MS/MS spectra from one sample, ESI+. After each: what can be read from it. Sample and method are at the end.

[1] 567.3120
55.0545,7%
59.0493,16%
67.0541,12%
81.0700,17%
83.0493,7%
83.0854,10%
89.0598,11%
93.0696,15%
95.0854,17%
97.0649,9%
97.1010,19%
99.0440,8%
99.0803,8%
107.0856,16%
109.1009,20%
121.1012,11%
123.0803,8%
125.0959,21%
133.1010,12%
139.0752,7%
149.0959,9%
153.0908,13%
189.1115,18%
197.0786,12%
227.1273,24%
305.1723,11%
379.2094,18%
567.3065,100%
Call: By mass alone: 149.0959 C10H13O+, 139.0752 C8H11O2+, 133.1010 C10H13+, 125.0959 C8H13O+, 123.0803 C8H11O+, 121.1012 C9H13+, 109.1009 C8H13+, 107.0856 C8H11+, 99.0803 C6H11O+, 99.0440 C5H7O2+, 97.1010 C7H13+, 97.0649 C6H9O+, 95.0854 C7H11+, 93.0696 C7H9+, 89.0598 C4H9O2+, 83.0854 C6H11+, 83.0493 C5H7O+, 81.0700 C6H9+, 67.0541 C5H7+, 59.0493 C3H7O+, 55.0545 C4H7+. Commonly read as 89.0598 (polyethylene glycol unit), though other structures fit. Candidate ion formulas, none certain: C28H48NaO10+ (100% of fragment height). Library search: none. Eluted at 6.4 min.

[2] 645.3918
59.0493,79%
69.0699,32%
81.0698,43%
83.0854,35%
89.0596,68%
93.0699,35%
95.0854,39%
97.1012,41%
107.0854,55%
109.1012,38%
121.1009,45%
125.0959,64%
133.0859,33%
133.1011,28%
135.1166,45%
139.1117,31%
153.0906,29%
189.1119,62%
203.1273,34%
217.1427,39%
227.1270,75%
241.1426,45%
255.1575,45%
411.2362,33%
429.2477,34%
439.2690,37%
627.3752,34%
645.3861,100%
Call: By mass alone: 139.1117 C9H15O+, 135.1166 C10H15+, 133.1011 C10H13+, 133.0859 C6H13O3+, 125.0959 C8H13O+, 121.1009 C9H13+, 109.1012 C8H13+, 107.0854 C8H11+, 97.1012 C7H13+, 95.0854 C7H11+, 93.0699 C7H9+, 89.0596 C4H9O2+, 83.0854 C6H11+, 81.0698 C6H9+, 69.0699 C5H9+, 59.0493 C3H7O+. Commonly read as 133.0859 (polyethylene glycol unit), 89.0596 (polyethylene glycol unit), though other structures fit. Formula: undetermined. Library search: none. Eluted at 6.4 min.

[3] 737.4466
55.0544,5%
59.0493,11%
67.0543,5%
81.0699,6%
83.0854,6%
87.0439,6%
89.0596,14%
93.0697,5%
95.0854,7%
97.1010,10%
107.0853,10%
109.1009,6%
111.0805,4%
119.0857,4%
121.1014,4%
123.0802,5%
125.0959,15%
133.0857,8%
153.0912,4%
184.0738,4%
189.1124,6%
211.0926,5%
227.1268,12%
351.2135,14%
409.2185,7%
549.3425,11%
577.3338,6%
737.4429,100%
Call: By mass alone: 153.0912 C9H13O2+, 133.0857 C6H13O3+, 125.0959 C8H13O+, 123.0802 C8H11O+, 121.1014 C9H13+, 119.0857 C9H11+, 111.0805 C7H11O+, 109.1009 C8H13+, 107.0853 C8H11+, 97.1010 C7H13+, 95.0854 C7H11+, 93.0697 C7H9+, 89.0596 C4H9O2+, 87.0439 C4H7O2+, 83.0854 C6H11+, 81.0699 C6H9+, 67.0543 C5H7+, 59.0493 C3H7O+, 55.0544 C4H7+. Commonly read as 133.0857 (polyethylene glycol unit), 89.0596 (polyethylene glycol unit), though other structures fit. Formula: undetermined. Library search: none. Eluted at 6.4 min.

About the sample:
Source given for the study: built environment
Mass spectrometer: Q Exactive
Preparation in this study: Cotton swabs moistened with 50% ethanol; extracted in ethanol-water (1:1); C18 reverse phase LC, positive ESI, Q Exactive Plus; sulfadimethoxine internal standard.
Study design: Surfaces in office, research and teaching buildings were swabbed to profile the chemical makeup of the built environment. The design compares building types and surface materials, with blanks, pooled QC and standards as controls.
Run details: material: leather surface swab; surface location: couch_Rarmrest; extract: 50% ethanol; setting: research building; method: C18 positive ESI Q Exactive Plus
Dataset: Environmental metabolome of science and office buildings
Keywords: built environment
